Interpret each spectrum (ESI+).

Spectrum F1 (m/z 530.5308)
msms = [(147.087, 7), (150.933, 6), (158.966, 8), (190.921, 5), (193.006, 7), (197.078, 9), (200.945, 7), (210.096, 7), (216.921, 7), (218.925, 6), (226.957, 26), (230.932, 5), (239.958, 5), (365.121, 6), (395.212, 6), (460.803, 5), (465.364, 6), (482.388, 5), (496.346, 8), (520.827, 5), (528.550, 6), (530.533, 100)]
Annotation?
Ion formula probably C34H69NNaO+. This ion alone may not settle the call. Retention time: 12.6 min.

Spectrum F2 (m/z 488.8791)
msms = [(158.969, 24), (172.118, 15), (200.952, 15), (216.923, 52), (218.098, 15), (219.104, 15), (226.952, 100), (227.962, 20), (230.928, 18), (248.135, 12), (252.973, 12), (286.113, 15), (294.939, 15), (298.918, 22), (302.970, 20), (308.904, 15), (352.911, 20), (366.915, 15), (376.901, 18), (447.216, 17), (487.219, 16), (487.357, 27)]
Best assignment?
Likely inorganic or metal-containing ion. Confidence 0.65. Retention time: 11.3 min.

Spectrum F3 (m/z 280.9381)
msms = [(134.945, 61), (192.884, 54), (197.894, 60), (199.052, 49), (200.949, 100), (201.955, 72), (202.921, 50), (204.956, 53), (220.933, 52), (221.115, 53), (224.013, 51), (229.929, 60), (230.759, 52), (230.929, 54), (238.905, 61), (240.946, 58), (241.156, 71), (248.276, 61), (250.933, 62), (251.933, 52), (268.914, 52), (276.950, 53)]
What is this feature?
Likely inorganic or metal-containing ion. Confidence 0.65. Retention time: 13.6 min.

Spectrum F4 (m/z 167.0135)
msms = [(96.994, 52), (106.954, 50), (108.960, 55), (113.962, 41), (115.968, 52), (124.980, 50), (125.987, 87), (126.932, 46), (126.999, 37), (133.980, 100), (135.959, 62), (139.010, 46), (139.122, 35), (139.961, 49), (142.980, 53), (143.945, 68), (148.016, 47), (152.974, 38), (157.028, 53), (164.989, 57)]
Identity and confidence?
Likely inorganic or metal-containing ion. Confidence 0.65. Retention time: 13.9 min.

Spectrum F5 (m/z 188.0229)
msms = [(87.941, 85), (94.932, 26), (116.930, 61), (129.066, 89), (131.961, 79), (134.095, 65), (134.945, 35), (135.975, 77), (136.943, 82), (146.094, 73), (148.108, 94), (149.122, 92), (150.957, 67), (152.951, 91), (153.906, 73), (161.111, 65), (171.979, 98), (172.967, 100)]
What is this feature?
Likely inorganic or metal-containing ion. Confidence 0.65. Retention time: 13.7 min.

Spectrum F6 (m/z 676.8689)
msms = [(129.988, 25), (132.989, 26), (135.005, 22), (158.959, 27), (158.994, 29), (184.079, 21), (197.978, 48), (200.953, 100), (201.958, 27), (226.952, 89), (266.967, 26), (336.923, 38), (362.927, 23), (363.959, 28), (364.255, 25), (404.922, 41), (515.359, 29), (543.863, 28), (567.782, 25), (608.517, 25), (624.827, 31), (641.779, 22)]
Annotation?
Likely inorganic or metal-containing ion. Confidence 0.65. Retention time: 10.2 min.

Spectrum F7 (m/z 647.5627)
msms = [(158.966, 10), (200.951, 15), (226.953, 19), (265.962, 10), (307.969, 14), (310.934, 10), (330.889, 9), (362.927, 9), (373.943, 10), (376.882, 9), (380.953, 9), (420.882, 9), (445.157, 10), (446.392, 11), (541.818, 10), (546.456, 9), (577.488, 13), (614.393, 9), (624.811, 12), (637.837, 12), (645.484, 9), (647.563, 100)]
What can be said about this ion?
Likely inorganic or metal-containing ion. Confidence 0.65. Retention time: 10.5 min.

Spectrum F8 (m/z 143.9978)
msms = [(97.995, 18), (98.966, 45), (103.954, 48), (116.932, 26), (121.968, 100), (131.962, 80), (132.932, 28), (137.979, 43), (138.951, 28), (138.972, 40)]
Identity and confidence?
Likely inorganic or metal-containing ion. Confidence 0.80. Retention time: 13.3 min.

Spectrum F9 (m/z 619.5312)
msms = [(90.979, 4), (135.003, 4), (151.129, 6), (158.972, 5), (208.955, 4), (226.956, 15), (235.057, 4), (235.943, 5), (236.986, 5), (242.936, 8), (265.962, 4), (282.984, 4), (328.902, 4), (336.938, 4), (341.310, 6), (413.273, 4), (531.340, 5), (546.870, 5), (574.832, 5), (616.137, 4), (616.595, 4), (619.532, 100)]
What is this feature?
Likely inorganic or metal-containing ion. Confidence 0.65. Retention time: 11.1 min.

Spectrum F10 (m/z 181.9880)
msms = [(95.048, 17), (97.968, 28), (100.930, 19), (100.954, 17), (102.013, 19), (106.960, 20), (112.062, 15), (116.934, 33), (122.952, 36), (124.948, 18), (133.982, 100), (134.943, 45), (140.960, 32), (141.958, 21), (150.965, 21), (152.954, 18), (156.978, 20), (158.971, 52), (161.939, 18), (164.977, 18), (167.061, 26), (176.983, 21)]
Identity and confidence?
Likely inorganic or metal-containing ion. Confidence 0.65. Retention time: 14.0 min.

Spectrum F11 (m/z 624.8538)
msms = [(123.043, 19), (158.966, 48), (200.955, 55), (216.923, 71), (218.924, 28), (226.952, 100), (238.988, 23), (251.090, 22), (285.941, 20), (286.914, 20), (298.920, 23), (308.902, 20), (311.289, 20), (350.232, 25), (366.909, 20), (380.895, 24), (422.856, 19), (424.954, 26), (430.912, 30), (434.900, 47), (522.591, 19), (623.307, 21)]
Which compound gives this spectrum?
Likely inorganic or metal-containing ion. Confidence 0.65. Retention time: 13.1 min.

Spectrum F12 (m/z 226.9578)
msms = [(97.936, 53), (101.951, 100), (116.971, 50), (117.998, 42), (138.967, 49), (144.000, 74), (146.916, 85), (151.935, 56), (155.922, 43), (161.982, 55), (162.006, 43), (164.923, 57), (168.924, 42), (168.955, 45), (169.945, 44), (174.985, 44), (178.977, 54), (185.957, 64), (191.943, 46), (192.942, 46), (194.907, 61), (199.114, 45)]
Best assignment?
Likely inorganic or metal-containing ion. Confidence 0.65. Retention time: 13.8 min.

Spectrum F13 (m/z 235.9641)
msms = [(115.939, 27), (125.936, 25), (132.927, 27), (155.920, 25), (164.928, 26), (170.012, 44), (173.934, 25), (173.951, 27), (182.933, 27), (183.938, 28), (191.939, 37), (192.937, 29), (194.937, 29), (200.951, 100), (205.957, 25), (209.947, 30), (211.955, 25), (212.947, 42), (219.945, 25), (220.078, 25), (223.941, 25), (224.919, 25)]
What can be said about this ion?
Likely inorganic or metal-containing ion. Confidence 0.65. Retention time: 13.4 min.

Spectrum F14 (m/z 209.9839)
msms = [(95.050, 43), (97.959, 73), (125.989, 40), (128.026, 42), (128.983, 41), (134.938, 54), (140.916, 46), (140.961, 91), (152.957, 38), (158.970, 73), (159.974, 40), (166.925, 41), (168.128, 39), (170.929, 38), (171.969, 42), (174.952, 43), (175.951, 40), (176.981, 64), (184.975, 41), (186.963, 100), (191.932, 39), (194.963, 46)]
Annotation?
Likely inorganic or metal-containing ion. Confidence 0.65. Retention time: 13.5 min.

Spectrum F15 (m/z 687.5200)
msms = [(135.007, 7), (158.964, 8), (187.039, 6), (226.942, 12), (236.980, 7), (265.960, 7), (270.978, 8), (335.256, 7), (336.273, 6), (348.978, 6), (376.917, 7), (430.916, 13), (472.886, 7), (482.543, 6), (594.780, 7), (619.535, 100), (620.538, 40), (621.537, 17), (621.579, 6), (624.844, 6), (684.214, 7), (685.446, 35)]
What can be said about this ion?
Likely inorganic or metal-containing ion. Confidence 0.65. Retention time: 11.8 min.

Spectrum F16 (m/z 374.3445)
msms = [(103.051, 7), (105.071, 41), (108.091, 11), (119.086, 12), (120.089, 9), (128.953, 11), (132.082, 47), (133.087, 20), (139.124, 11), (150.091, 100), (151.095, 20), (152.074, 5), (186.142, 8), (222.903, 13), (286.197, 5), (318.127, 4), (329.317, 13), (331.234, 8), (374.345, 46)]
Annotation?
Unassigned. Retention time: 9.3 min.

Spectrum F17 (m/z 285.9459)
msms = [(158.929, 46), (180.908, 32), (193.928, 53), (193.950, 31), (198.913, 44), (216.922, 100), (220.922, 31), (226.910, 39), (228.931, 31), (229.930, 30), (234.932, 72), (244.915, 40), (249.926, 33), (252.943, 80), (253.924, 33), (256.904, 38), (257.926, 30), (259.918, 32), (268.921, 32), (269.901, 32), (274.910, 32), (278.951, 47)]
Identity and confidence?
Likely inorganic or metal-containing ion. Confidence 0.65. Retention time: 13.3 min.

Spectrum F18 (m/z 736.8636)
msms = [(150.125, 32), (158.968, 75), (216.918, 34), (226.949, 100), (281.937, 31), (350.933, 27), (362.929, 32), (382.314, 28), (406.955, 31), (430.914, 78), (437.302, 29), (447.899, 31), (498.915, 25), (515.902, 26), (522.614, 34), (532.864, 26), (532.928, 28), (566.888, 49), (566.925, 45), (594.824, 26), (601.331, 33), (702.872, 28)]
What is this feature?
Losses from the precursor: H2S to 702.872. Retention time: 12.8 min.

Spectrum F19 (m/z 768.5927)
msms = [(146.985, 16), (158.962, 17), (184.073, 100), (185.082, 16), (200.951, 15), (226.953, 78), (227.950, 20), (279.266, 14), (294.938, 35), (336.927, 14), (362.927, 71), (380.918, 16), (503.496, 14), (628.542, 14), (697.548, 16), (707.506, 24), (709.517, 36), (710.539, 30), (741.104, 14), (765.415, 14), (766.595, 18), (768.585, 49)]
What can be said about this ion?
Ion formula probably C44H83NO7P+. A better scan would help confirm this. Much of the strong signal is not assigned to this ion. Retention time: 9.8 min.

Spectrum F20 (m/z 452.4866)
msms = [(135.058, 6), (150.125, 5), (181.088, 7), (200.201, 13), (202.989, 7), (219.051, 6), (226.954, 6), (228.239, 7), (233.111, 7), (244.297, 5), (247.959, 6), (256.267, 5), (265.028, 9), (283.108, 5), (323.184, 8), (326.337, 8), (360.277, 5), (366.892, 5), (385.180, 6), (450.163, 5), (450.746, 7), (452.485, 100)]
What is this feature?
Ion formula probably C30H62NO+. Retention time: 12.0 min.

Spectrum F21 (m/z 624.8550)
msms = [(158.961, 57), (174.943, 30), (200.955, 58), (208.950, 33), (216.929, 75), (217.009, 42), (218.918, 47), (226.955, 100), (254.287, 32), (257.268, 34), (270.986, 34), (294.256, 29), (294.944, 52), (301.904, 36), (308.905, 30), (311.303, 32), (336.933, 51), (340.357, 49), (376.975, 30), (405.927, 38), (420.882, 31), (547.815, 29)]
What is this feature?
Likely inorganic or metal-containing ion. Confidence 0.65. Retention time: 11.6 min.

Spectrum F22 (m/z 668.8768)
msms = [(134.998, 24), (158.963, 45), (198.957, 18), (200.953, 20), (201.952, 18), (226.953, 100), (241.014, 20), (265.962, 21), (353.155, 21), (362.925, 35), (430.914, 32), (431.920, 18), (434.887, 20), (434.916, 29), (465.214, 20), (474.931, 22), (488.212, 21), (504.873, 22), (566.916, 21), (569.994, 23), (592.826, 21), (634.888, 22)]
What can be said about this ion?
Likely inorganic or metal-containing ion. Confidence 0.65. Retention time: 12.4 min.

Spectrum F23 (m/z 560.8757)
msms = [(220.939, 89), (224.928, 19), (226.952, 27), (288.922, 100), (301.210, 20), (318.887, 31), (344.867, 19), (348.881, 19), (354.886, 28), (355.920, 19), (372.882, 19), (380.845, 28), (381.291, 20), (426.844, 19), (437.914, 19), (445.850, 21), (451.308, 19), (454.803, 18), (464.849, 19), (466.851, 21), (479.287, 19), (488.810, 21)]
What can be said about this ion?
Likely inorganic or metal-containing ion. Confidence 0.65. Retention time: 13.2 min.

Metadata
Organism: Homo sapiens
Mass spectrometer: maXis
Study design: Mucus samples from cystic fibrosis patients (paired lung and sinus), non-CF sinusitis patients and healthy controls were profiled by LC-MS/MS. The design allows comparing sample site (lung vs sinus) within patients.
Preparation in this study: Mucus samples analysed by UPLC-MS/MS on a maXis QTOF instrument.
Material: sinus mucus
Project: CF sinusitis samples
